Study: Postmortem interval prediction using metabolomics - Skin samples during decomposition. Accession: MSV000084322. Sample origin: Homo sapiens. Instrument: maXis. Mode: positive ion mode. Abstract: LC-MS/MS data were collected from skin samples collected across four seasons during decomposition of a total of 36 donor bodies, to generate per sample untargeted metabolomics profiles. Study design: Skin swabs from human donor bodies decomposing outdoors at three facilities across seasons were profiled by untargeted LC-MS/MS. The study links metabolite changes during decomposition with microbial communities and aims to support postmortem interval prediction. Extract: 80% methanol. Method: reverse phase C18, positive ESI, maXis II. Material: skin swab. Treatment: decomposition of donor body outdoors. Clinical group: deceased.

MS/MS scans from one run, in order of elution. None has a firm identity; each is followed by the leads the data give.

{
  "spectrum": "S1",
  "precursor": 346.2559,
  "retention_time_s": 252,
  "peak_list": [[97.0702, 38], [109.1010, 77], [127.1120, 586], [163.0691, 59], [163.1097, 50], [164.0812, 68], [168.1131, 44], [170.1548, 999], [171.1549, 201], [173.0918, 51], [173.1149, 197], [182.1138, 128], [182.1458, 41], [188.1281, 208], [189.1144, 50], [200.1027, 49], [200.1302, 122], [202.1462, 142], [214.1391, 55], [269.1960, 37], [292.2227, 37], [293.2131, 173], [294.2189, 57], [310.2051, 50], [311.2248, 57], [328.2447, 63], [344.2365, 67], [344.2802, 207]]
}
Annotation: Ion formula probably C18H36NO5+. A better scan would help confirm this. (p = 0.77).
Fragment ions: 109.1010 = C8H13+; 127.1120 = C8H15O+; 170.1548 = C10H20NO+; 188.1281 = C9H18NO3+; 200.1302 = C10H18NO3+; 293.2131 = C18H29O3+; 311.2248 = C18H31O4+

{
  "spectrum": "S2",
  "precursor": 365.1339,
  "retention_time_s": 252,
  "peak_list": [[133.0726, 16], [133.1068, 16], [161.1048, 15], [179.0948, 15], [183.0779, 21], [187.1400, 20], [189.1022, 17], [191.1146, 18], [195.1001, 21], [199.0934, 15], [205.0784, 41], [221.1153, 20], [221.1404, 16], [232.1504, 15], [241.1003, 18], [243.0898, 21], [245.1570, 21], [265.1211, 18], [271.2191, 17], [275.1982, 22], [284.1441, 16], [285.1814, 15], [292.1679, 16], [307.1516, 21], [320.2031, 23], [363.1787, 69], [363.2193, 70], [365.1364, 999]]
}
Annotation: Composition C20H22NaO5+; not identified further. This ion alone may not settle the call.

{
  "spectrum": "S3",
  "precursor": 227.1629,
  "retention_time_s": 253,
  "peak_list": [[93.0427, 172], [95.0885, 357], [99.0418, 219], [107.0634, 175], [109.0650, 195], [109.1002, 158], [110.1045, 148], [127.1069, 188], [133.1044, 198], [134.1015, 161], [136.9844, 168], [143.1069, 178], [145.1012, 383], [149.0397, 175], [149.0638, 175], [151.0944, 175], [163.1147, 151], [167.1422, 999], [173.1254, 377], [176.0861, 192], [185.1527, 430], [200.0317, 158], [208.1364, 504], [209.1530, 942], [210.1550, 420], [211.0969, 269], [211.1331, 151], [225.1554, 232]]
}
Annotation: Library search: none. Formula: undetermined. Losses from the precursor: H2O to 209.1530, C2H2O to 185.1527, C2H4O2 to 167.1422.

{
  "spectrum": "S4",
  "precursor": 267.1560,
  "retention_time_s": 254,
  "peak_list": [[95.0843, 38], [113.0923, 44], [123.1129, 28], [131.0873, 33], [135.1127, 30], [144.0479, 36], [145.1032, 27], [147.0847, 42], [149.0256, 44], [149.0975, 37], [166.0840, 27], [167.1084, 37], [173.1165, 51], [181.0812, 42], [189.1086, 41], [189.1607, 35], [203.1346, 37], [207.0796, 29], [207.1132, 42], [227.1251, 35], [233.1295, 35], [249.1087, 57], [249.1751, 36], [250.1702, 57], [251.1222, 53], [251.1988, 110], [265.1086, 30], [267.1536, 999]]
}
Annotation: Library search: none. Formula: undetermined. Losses from the precursor: C6H6 to 189.1086, C5H8O4 to 135.1127.

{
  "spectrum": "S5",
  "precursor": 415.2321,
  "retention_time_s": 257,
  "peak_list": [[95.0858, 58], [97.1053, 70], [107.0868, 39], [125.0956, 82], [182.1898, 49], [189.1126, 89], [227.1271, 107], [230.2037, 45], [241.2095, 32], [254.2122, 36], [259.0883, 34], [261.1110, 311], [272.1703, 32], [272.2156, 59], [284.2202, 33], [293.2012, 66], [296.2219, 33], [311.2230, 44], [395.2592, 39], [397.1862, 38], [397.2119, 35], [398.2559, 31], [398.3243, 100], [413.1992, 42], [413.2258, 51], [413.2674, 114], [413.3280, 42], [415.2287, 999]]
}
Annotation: Ion formula probably C21H35O8+. This ion alone may not settle the call.

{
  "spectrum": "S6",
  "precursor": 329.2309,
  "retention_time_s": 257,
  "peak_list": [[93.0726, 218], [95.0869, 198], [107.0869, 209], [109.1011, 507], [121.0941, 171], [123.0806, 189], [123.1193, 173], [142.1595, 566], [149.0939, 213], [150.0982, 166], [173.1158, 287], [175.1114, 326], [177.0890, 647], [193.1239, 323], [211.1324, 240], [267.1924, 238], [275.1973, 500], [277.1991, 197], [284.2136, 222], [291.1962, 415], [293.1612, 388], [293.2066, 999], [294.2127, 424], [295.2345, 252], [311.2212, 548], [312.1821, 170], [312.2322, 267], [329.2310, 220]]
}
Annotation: Ion formula probably C18H33O5+. A better scan would help confirm this.

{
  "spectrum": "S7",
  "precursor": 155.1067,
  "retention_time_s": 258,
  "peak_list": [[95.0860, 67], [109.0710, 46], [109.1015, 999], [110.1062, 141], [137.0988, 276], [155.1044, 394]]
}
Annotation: Likely formula C9H14O2 ([M+H]+, ion C9H15O2+). A better scan would help confirm this. (p = 0.91).
Candidates for C9H14O2 [M+H]+, with the chance of each: 0.34 4-methyl-2-propan-2-yl-2,3-dihydropyran-6-one, CC1=CC(=O)OC(C(C)C)C1; 0.14 2-nonen-4-olide, CCCCCC1C=CC(=O)O1; 0.03 2-butan-2-yl-2,3-dihydropyran-6-one, CCC(C)C1CC=CC(=O)O1; 0.03 2-butyl-3-methyl-2H-furan-5-one, CCCCC1OC(=O)C=C1C; 0.03 2-(3-methylcyclohexen-1-yl)acetic acid, CC1C=C(CC(=O)O)CCC1; 0.43 not listed
Fragment ions: 95.0860 = C7H11+; 109.1015 = C8H13+

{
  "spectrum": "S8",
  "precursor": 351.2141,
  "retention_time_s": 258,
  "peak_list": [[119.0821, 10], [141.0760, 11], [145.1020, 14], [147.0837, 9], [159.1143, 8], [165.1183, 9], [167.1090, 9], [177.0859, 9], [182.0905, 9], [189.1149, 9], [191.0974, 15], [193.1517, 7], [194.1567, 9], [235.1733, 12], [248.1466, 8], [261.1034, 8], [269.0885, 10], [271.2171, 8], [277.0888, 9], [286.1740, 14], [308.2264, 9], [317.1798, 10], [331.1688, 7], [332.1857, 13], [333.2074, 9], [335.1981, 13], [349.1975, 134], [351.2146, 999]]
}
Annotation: Ion formula probably C20H31O5+. A better scan would help confirm this.

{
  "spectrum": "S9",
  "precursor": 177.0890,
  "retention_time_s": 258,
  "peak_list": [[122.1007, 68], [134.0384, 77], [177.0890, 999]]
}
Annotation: Ion formula probably C9H14NaO2+. A better scan would help confirm this.

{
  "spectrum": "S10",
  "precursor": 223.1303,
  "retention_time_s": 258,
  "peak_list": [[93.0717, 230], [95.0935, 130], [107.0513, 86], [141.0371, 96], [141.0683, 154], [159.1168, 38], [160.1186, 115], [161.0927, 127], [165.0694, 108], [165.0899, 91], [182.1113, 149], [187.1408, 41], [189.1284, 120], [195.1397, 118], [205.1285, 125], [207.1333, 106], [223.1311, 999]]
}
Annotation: Ion formula probably C13H19O3+. A better scan would help confirm this.

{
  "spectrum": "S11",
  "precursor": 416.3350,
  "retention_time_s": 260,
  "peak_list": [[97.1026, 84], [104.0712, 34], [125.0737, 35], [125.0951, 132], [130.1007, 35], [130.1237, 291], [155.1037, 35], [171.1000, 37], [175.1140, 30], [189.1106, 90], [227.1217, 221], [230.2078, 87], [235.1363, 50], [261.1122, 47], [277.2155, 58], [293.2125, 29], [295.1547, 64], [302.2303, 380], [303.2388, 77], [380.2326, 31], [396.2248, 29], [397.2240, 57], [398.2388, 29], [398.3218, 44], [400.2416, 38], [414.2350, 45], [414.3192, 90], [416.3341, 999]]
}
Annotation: Ion formula probably C23H46NO5+. A better scan would help confirm this. (p = 0.69).
Fragment ions: 97.1026 = C7H13+; 104.0712 = C4H10NO2+; 125.0951 = C8H13O+; 130.1237 = C7H16NO+; 171.1000 = C9H15O3+; 189.1106 = C9H17O4+; 302.2303 = C16H32NO4+; 416.3341 = precursor

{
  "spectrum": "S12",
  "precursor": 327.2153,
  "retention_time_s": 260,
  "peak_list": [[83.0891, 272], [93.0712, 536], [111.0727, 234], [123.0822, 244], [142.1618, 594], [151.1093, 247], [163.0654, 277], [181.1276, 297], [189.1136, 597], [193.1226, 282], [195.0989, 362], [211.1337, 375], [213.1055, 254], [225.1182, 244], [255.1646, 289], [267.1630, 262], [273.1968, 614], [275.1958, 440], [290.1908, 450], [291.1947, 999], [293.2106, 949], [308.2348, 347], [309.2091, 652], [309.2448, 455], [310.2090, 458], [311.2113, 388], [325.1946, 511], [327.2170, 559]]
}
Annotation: Ion formula probably C18H31O5+. Some main peaks are unassigned, so the spectrum may be mixed.

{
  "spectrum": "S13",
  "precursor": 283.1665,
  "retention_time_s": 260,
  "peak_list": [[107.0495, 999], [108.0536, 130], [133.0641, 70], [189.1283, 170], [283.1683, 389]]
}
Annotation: Composition C19H23O2+; not identified further. A better scan would help confirm this. (p = 0.90).
Fragment ions: 107.0495 = C7H7O+; 133.0641 = C9H9O+; 189.1283 = C13H17O+; 283.1683 = precursor

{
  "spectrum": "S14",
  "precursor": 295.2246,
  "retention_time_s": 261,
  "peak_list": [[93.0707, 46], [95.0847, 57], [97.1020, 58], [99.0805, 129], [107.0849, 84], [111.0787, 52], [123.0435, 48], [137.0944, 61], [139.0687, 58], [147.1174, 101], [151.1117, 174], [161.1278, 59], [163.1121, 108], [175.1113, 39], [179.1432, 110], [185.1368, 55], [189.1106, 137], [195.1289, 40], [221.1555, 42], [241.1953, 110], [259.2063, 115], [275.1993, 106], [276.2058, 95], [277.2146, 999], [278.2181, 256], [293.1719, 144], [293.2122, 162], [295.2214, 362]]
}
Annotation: Probably FA 18:3;O, C18H30O3, as [M+H]+. (p = 0.80).
Fragment ions: 93.0707 = C7H9+; 95.0847 = C7H11+; 97.1020 = C7H13+; 99.0805 = C6H11O+; 107.0849 = C8H11+; 111.0787 = C7H11O+; 123.0435 = C7H7O2+; 137.0944 = C9H13O+; 147.1174 = C11H15+; 151.1117 = C10H15O+; 163.1121 = C11H15O+; 179.1432 = C12H19O+; 221.1555 = C14H21O2+; 241.1953 = C18H25+; 259.2063 = C18H27O+; 277.2146 = C18H29O2+

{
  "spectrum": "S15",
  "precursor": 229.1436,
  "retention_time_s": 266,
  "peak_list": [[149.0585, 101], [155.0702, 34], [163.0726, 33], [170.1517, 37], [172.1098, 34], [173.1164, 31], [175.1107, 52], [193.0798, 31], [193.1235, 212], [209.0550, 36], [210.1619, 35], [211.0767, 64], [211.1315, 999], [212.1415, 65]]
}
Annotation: Composition C12H21O4+; not identified further. A better scan would help confirm this. (p = 0.96).
Fragment ions: 149.0585 = C9H9O2+; 175.1107 = C12H15O+; 193.1235 = C12H17O2+; 211.1315 = C12H19O3+

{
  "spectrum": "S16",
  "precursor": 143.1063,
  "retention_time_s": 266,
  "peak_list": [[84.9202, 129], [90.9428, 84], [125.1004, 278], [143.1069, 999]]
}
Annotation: Likely formula C8H14O2 ([M+H]+, ion C8H15O2+).

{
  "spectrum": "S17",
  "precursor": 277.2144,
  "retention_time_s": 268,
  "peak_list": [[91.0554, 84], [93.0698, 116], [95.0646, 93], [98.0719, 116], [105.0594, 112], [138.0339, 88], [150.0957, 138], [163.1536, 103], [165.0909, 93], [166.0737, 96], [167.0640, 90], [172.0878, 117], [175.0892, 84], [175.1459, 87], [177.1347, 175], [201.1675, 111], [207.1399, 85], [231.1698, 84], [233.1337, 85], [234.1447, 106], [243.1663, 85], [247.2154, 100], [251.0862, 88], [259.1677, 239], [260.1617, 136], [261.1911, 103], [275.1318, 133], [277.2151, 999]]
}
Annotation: Ion formula probably C18H29O2+. A better scan would help confirm this.

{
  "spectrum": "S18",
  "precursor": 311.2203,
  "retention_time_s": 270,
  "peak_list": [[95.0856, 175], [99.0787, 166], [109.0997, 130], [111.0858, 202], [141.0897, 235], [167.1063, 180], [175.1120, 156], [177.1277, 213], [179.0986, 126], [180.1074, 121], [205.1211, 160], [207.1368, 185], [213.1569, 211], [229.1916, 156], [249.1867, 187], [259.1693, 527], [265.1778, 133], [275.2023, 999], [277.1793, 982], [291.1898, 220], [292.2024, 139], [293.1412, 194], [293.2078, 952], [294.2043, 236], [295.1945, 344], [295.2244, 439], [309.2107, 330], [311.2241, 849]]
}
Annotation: Ion formula probably C18H31O4+.

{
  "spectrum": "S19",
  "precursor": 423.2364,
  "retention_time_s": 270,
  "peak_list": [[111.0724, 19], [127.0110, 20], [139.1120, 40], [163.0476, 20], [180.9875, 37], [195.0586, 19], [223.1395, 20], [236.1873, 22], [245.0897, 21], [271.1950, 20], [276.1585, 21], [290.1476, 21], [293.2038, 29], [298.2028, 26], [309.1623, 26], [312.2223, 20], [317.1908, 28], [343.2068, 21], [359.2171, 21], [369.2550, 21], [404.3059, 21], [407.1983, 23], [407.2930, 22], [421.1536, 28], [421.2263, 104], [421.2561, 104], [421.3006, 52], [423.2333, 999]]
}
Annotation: Ion formula probably C21H36NaO7+. This ion alone may not settle the call.
